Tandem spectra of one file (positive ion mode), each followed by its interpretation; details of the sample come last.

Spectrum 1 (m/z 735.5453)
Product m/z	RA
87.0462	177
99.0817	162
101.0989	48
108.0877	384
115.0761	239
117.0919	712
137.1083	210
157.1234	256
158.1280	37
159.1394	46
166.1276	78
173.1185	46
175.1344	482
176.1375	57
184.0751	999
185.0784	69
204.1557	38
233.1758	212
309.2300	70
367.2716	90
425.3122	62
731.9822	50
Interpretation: Ion formula probably C42H76N2O6P+. A better scan would help confirm this. Estimated probability 0.80. Eluted at 564 s.
Annotated peaks: 87.0462 C4H7O2+; 99.0817 C6H11O+; 115.0761 C6H11O2+; 117.0919 C6H13O2+; 157.1234 C9H17O2+; 159.1394 C9H19O2+; 173.1185 C9H17O3+; 175.1344 C9H19O3+; 425.3122 C20H46N2O5P+

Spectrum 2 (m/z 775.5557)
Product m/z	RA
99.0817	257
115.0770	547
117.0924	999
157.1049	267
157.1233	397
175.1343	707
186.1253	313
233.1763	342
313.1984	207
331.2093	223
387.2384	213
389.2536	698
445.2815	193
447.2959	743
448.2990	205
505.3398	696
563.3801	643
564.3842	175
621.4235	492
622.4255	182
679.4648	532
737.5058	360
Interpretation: No formula scored well. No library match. Eluted at 580 s.

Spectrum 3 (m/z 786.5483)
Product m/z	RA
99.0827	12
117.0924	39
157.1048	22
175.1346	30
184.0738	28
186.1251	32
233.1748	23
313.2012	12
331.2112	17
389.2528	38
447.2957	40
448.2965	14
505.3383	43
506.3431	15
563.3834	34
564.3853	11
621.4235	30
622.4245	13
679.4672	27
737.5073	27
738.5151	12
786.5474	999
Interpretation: Ion formula probably C44H78NNaO7P+. Another ion of the same compound would help confirm this. Estimated probability 0.71. Eluted at 575 s.
Annotated peaks: 99.0827 C6H11O+; 117.0924 C6H13O2+; 175.1346 C9H19O3+; 186.1251 C11H17NNa+; 233.1748 C12H25O4+; 738.5151 C43H74NNaO5P+ loss of CH4O2; 786.5474 C44H78NNaO7P+ (precursor)

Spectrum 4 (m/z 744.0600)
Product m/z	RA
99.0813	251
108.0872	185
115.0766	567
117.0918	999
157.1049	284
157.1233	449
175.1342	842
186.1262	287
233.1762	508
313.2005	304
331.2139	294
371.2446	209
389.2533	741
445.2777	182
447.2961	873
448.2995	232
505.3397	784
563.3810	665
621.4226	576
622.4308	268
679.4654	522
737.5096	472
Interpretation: No formula scored well. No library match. Eluted at 566 s.

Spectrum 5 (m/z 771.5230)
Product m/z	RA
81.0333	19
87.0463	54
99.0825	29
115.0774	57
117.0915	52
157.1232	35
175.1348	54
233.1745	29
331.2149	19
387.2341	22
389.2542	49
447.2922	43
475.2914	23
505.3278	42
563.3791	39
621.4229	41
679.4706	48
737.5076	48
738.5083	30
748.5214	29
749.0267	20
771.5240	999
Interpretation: Low-mass fragments fit 115.0774 C6H11O2+, 99.0825 C6H11O+, 87.0463 C4H7O2+. No formula scored well. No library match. Eluted at 585 s.

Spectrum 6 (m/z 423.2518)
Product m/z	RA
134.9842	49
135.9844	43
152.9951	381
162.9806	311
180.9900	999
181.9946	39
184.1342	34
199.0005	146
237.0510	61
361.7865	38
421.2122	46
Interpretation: Tentatively dibutyl 2-dibutoxyphosphorylbutanedioate, CCCCOC(=O)CC(C(=O)OCCCC)P(=O)(OCCCC)OCCCC (C20H39O7P, [M+H]+). A better scan would help confirm this. Estimated probability 0.58. Eluted at 642 s.
Ranked candidates for C20H39O7P [M+H]+: dibutyl 2-dibutoxyphosphorylbutanedioate, CCCCOC(=O)CC(C(=O)OCCCC)P(=O)(OCCCC)OCCCC: 0.58; none of these: 0.42
Annotated peaks: 134.9842 C3H4O4P+; 152.9951 C3H6O5P+; 162.9806 C4H4O5P+; 180.9900 C4H6O6P+; 199.0005 C4H8O7P+; 237.0510 C8H14O6P+ loss of C12H26O

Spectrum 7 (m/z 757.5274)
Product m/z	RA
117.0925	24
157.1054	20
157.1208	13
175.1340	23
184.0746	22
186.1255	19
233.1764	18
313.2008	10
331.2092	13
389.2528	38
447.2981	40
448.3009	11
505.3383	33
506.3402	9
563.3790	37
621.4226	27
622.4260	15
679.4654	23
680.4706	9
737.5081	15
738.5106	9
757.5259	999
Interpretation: Ion formula probably C42H75N2NaO6P+. Another ion of the same compound would help confirm this. Estimated probability 0.88. Eluted at 567 s.
Annotated peaks: 117.0925 C6H13O2+; 175.1340 C9H19O3+; 186.1255 C11H17NNa+; 757.5259 C42H75N2NaO6P+ (precursor)

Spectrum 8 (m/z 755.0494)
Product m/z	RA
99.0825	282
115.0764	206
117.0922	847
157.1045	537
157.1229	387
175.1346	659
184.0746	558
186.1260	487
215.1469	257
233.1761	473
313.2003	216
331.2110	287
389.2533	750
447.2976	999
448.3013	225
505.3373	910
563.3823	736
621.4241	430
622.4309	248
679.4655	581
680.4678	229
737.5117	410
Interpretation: Low-mass fragments fit 99.0825 C6H11O+. No formula scored well. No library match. Eluted at 564 s.

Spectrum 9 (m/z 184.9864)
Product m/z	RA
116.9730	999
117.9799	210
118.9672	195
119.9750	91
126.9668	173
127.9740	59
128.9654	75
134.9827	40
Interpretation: Likely inorganic or metal-containing ion. Estimated probability 0.80. Eluted at 661 s.

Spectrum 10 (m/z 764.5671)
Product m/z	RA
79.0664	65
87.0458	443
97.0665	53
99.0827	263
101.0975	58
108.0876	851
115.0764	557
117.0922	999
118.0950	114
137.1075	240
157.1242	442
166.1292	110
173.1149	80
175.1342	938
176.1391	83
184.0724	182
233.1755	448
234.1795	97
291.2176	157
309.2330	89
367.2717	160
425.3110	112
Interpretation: Tentatively the lipid PC O-36:6 (C44H78NO7P, [M+H]+). A better scan would help confirm this. Estimated probability 0.61. Eluted at 575 s.
Annotated peaks: 87.0458 C4H7O2+; 97.0665 C6H9O+; 99.0827 C6H11O+; 101.0975 C6H13O+; 115.0764 C6H11O2+; 117.0922 C6H13O2+; 157.1242 C9H17O2+; 175.1342 C9H19O3+; 184.0724 C5H15NO4P+; 233.1755 C12H25O4+; 425.3110 C28H41O3+

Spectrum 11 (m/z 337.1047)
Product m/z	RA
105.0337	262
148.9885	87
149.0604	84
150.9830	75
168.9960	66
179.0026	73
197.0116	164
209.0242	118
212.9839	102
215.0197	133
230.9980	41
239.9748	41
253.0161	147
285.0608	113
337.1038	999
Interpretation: Ion formula probably C18H18NaO5+. A better scan would help confirm this. Eluted at 749 s.

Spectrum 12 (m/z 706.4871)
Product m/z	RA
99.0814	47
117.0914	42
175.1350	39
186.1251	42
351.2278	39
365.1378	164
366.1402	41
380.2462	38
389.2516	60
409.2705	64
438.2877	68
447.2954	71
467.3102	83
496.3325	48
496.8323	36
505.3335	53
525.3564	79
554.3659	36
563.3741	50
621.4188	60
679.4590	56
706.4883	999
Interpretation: Formula candidates: C40H69NO7P+ (score 0.24, explains 100%). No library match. Eluted at 707 s.

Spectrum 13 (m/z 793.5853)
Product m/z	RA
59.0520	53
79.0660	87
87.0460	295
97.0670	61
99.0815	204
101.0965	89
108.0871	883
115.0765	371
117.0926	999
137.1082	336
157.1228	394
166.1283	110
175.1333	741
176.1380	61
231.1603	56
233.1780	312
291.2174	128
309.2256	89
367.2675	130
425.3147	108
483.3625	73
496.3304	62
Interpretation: Low-mass fragments fit 97.0670 C6H9O+, 87.0460 C4H7O2+. No formula scored well. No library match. Eluted at 587 s.

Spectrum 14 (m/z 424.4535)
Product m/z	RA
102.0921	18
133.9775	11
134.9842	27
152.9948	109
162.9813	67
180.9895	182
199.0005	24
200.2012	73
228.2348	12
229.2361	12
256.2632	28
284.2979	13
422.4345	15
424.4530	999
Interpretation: Composition C28H58NO+; not identified further. A better scan would help confirm this. Eluted at 652 s.

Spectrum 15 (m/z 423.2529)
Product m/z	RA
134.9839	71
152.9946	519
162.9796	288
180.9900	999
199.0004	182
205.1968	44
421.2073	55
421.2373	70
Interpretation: C20H40O7P+; most likely C20H39O7P as [M+H]+. No structure assigned. A better scan would help confirm this. Estimated probability 0.84. Eluted at 610 s.
Ranked candidates for C20H39O7P [M+H]+: dibutyl 2-dibutoxyphosphorylbutanedioate, CCCCOC(=O)CC(C(=O)OCCCC)P(=O)(OCCCC)OCCCC: 0.30; (1,4-dioctoxy-1,4-dioxobutan-2-yl)phosphonic acid, CCCCCCCCOC(=O)CC(C(=O)OCCCCCCCC)P(=O)(O)O: 0.11; none of these: 0.59
Annotated peaks: 134.9839 C3H4O4P+; 152.9946 C3H6O5P+; 162.9796 C4H4O5P+; 180.9900 C4H6O6P+; 199.0004 C4H8O7P+; 205.1968 C15H25+

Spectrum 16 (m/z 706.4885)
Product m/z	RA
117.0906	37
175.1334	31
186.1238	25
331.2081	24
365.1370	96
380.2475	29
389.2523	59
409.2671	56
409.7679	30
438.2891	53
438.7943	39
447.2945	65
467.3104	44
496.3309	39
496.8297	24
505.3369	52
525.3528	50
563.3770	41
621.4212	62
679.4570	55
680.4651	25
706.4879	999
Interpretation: Formula candidates: C47H64NO4+ (score 0.08, explains 82%). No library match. Eluted at 712 s.

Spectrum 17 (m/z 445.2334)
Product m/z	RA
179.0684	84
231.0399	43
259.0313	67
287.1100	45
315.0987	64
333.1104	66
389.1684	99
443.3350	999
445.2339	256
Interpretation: Ion formula probably C20H39NaO7P+. Much of the strong signal is not assigned to this ion. Eluted at 692 s.

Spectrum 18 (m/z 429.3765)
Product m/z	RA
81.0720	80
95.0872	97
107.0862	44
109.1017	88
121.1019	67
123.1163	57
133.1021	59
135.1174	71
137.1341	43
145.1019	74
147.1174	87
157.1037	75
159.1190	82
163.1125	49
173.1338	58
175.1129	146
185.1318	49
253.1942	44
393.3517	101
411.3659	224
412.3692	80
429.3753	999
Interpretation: [M+H]+ of C29H48O2; a weak lead is CCC(CCC(C)C1CCC2C3C(=O)C=C4CC(O)CCC4(C)C3CCC12C)C(C)C or something close to it. Class: Steroids and steroid derivatives. Estimated probability 0.50. Eluted at 567 s.
Ranked candidates for C29H48O2 [M+H]+: CCC(CCC(C)C1CCC2C3C(=O)C=C4CC(O)CCC4(C)C3CCC12C)C(C)C: 0.24; 6alpha-hydroxystigmast-4-en-3-one, CCC(CCC(C)C1CCC2C3CC(O)C4=CC(=O)CCC4(C)C3CCC12C)C(C)C: 0.10; CCC(CCC(C)C1CCC2C3C(C=O)=C4CC(O)CCC4(C)C3CCC12C)C(C)C: 0.05; none of these: 0.61
Annotated peaks: 81.0720 C6H9+; 95.0872 C7H11+; 107.0862 C8H11+; 109.1017 C8H13+; 121.1019 C9H13+; 123.1163 C9H15+; 133.1021 C10H13+; 135.1174 C10H15+; 137.1341 C10H17+; 145.1019 C11H13+; 147.1174 C11H15+; 157.1037 C12H13+; 159.1190 C12H15+; 163.1125 C11H15O+; 173.1338 C13H17+; 175.1129 C12H15O+; 185.1318 C14H17+; 393.3517 C29H45+ loss of 2 H2O; 411.3659 C29H47O+ loss of H2O; 429.3753 C29H49O2+ (precursor)

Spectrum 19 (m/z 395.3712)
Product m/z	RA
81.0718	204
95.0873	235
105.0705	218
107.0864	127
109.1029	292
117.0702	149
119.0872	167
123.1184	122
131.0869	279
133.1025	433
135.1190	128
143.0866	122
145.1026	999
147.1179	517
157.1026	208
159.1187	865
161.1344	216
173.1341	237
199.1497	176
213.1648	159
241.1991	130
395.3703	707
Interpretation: C29H47+; most likely C29H50O2 as [M+H-2H2O]+. No structure assigned. Estimated probability 0.90. Eluted at 555 s.
Annotated peaks: 81.0718 C6H9+; 95.0873 C7H11+; 105.0705 C8H9+; 107.0864 C8H11+; 109.1029 C8H13+; 117.0702 C9H9+; 119.0872 C9H11+; 123.1184 C9H15+; 131.0869 C10H11+; 133.1025 C10H13+; 135.1190 C10H15+; 143.0866 C11H11+; 145.1026 C11H13+; 147.1179 C11H15+; 157.1026 C12H13+; 159.1187 C12H15+; 161.1344 C12H17+; 173.1341 C13H17+; 199.1497 C15H19+ loss of C14H28; 213.1648 C16H21+ loss of C13H26; 395.3703 C29H47+ (precursor)

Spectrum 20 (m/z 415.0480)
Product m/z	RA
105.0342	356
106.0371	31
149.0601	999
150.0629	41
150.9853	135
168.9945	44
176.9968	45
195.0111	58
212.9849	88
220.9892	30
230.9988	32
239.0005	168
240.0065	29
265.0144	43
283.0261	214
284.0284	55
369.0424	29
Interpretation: Formula candidates: C15H15N2O10S+ (score 0.18, explains 100%). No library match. Eluted at 751 s.

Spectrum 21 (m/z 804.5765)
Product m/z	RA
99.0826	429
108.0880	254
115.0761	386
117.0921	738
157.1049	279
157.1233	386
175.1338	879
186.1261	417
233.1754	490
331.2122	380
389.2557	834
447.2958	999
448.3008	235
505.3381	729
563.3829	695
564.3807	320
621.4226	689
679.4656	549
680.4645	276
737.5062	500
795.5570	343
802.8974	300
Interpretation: Low-mass fragments fit 99.0826 C6H11O+. No formula scored well. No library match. Eluted at 586 s.

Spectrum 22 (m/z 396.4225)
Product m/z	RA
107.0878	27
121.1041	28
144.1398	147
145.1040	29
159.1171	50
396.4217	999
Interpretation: C26H54NO+; most likely C26H53NO as [M+H]+. No structure assigned. A better scan would help confirm this. Estimated probability 0.87. Eluted at 622 s.
Ranked candidates for C26H53NO [M+H]+: N-octyloctadecanamide, CCCCCCCCCCCCCCCCCC(=O)NCCCCCCCC: 0.26; N-hexadecyldecanamide, CCCCCCCCCCCCCCCCNC(=O)CCCCCCCCC: 0.13; 16-methyl-N-octylheptadecanamide, CCCCCCCCNC(=O)CCCCCCCCCCCCCCC(C)C: 0.09; N,N-dimethyltetracosanamide, CCCCCCCCCCCCCCCCCCCCCCCC(=O)N(C)C: 0.05; none of these: 0.47
Annotated peaks: 107.0878 C8H11+; 144.1398 C8H18NO+; 396.4217 C26H54NO+ (precursor)

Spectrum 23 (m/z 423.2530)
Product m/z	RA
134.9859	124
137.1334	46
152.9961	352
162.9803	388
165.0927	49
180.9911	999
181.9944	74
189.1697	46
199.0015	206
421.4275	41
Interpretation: C20H40O7P+; most likely C20H39O7P as [M+H]+. No structure assigned. A better scan would help confirm this. Estimated probability 0.85. Eluted at 613 s.
Ranked candidates for C20H39O7P [M+H]+: dibutyl 2-dibutoxyphosphorylbutanedioate, CCCCOC(=O)CC(C(=O)OCCCC)P(=O)(OCCCC)OCCCC: 0.30; (1,4-dioctoxy-1,4-dioxobutan-2-yl)phosphonic acid, CCCCCCCCOC(=O)CC(C(=O)OCCCCCCCC)P(=O)(O)O: 0.11; none of these: 0.59
Annotated peaks: 134.9859 C3H4O4P+; 137.1334 C10H17+; 152.9961 C3H6O5P+; 162.9803 C4H4O5P+; 165.0927 C10H13O2+; 180.9911 C4H6O6P+

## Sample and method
Sample origin: Homo sapiens
MS platform: maXis
Preparation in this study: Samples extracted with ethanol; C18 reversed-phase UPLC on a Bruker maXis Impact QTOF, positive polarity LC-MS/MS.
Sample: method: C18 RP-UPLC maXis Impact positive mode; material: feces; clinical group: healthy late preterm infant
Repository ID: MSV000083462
